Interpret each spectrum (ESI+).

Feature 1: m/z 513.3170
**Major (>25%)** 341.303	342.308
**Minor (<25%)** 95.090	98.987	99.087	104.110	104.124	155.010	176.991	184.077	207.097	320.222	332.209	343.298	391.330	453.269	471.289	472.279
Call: Likely the lipid LPG 18:0 (C24H49O9P, [M+H]+). This scan alone may not settle the call. Retention time: 459 s.
Assigned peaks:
- 155.010 C3H8O5P+
- 341.303 C21H41O3+

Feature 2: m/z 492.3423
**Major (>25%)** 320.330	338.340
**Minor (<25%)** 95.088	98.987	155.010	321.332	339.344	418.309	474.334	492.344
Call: Likely the lipid LPE O-20:2 (C25H50NO6P, [M+H]+). Retention time: 460 s.
Assigned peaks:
- 155.010 C3H8O5P+
- 320.330 C22H42N+
- 338.340 C22H44NO+
- 418.309 C22H45NO4P+
- 474.334 C25H49NO5P+
- 492.344 C25H51NO6P+ precursor

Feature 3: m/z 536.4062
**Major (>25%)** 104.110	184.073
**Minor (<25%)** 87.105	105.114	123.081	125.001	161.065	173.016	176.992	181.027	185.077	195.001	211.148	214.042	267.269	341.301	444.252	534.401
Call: Ion C28H59NO6P+, likely [M+H]+ of C28H58NO6P; structure open. Retention time: 463 s.

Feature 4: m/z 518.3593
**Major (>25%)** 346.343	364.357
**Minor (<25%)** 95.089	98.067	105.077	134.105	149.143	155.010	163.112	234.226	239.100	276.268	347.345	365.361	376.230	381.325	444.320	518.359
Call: Tentative composition C27H53NO6P+. This scan alone may not settle the call. Retention time: 472 s.

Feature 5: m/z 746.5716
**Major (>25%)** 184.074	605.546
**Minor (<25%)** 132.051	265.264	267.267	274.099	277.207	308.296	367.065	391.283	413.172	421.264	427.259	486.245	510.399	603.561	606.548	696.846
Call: Tentative composition C41H81NO8P+. Class: Glycerophospholipids. Retention time: 483 s.
Assigned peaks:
- 184.074 C5H15NO4P+
- 267.267 C18H35O+
- 308.296 C20H38NO+
- 391.283 C24H39O4+
- 605.546 C39H73O4+

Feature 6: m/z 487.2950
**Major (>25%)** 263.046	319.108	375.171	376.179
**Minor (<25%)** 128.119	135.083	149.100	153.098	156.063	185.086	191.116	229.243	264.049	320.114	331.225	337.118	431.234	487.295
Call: [M+H]+ of C29H43O4P; best candidate, uncertain: CC(C)(C)c1cc2c(c(C(C)(C)C)c1)OP(=O)(O)Oc1c(cc(C(C)(C)C)cc1C(C)(C)C)C2. Class: Organic phosphoric acids and derivatives. Retention time: 498 s.
Assigned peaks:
- 263.046 C13H12O4P+
- 319.108 C17H20O4P+
- 375.171 C21H28O4P+
- 431.234 C25H36O4P+
Chance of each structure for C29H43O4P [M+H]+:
- 0.51 CC(C)(C)c1cc2c(c(C(C)(C)C)c1)OP(=O)(O)Oc1c(cc(C(C)(C)C)cc1C(C)(C)C)C2
- 0.04 CC(C)(C)c1ccc2c(C(C)(C)C)c1Cc1c(C(C)(C)C)ccc(c1C(C)(C)C)OP(=O)(O)O2
- 0.04 COP1(=O)Oc2c(cc(C(C)(C)C)cc2C(C)(C)C)-c2cc(C(C)(C)C)cc(C(C)(C)C)c2O1
- 0.04 CC(C)(C)c1cc2c(c(C(C)(C)C)c1)Cc1c(cc(C(C)(C)C)cc1C(C)(C)C)OP(=O)(O)O2
- 0.37 not listed

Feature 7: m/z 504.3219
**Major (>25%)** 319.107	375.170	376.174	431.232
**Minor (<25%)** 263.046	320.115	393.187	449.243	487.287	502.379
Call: Tentative composition C29H47NO4P+. Retention time: 498 s.
Assigned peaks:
- 319.107 C17H20O4P+
- 375.170 C21H28O4P+
- 431.232 C25H36O4P+
Chance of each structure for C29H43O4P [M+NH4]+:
- 0.49 CC(C)(C)c1cc2c(c(C(C)(C)C)c1)OP(=O)(O)Oc1c(cc(C(C)(C)C)cc1C(C)(C)C)C2
- 0.51 not listed

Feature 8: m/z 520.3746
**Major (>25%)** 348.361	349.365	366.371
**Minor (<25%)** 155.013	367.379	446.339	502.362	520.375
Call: Likely the lipid LPE O-22:2 (C27H54NO6P, [M+H]+). Retention time: 505 s.
Assigned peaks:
- 348.361 C24H46N+
- 366.371 C24H48NO+
- 446.339 C24H49NO4P+
- 502.362 C27H53NO5P+
- 520.375 C27H55NO6P+ precursor

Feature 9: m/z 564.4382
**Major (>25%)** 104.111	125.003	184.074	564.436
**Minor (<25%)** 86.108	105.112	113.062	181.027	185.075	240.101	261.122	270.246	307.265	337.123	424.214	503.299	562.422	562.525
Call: Ion formula C30H63NO6P+; adduct and structure open. Retention time: 505 s.

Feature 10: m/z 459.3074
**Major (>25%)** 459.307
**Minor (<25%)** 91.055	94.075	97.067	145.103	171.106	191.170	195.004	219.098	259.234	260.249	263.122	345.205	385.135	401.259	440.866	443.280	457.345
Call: Tentative composition C26H44NaO5+. Another ion of the same compound would help confirm this. Retention time: 508 s.

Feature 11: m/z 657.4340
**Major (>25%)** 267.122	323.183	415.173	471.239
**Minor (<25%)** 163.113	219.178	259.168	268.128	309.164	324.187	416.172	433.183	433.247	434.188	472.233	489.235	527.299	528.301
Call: [M+H]+ of C39H60O8; best candidate, uncertain: CC(C)(C)c1cc(CCC(=O)OCC(CO)(CO)COC(=O)CCc2cc(C(C)(C)C)c(O)c(C(C)(C)C)c2)cc(C(C)(C)C)c1O. Class: Benzene and substituted derivatives. Retention time: 511 s.
Assigned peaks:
- 259.168 C17H23O2+
- 267.122 C14H19O5+
- 309.164 C24H21+
- 323.183 C18H27O5+
- 415.173 C23H27O7+
- 433.183 C23H29O8+
- 471.239 C27H35O7+
- 527.299 C31H43O7+
Chance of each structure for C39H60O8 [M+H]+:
- 0.63 CC(C)(C)c1cc(CCC(=O)OCC(CO)(CO)COC(=O)CCc2cc(C(C)(C)C)c(O)c(C(C)(C)C)c2)cc(C(C)(C)C)c1O
- 0.07 CC(C)(C)c1cc(CCC(=O)OCC(C)(COC(=O)CCc2cc(C(C)(C)C)c(O)c(C(C)(C)C)c2)C(O)O)cc(C(C)(C)C)c1O
- 0.30 not listed

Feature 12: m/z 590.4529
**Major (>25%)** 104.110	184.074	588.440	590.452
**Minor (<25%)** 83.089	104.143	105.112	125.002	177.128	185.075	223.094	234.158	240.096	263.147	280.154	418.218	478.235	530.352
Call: Tentative composition C32H65NO6P+. Retention time: 517 s.

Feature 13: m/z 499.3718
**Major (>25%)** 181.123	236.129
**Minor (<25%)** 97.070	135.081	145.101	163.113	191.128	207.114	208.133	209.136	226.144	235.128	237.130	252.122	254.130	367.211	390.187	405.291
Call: Low-mass fragments fit 145.101 C11H13+, 135.081 C9H11O+. Retention time: 518 s.

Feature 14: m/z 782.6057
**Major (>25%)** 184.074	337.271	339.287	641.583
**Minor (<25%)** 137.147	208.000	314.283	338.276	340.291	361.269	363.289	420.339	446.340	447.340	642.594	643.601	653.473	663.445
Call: Tentative composition C45H85NO7P+. Class: Glycerophospholipids. Retention time: 522 s.
Assigned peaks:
- 184.074 C5H15NO4P+
- 208.000 C5H7NO6P+
- 314.283 C22H36N+
- 337.271 C21H37O3+
- 339.287 C21H39O3+
- 363.289 C23H39O3+
- 446.340 C24H49NO4P+
- 641.583 C43H77O3+
- 642.594 C39H81NO3P+
- 643.601 C43H79O3+

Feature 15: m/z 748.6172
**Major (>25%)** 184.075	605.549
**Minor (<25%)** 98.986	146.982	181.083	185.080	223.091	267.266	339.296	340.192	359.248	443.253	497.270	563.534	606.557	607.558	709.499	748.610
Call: Ion C42H87NO7P+, likely [M+H]+ of C42H86NO7P; structure open. Class: Glycerophospholipids. Retention time: 522 s.
Assigned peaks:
- 184.075 C12H10NO+
- 267.266 C18H35O+
- 563.534 C37H71O3+
- 605.549 C39H73O4+
- 606.557 C35H77NO4P+

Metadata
Source: Homo sapiens
Instrument: maXis
Study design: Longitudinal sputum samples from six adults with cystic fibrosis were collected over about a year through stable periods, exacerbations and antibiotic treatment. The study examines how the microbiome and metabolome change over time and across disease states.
Run details: material: sputum; extract: ethyl acetate and methanol; clinical group: cystic fibrosis; method: Bruker maXis Impact II, C18 reversed-phase LC-MS/MS
Study: Longitudinal CF Sputum Samples
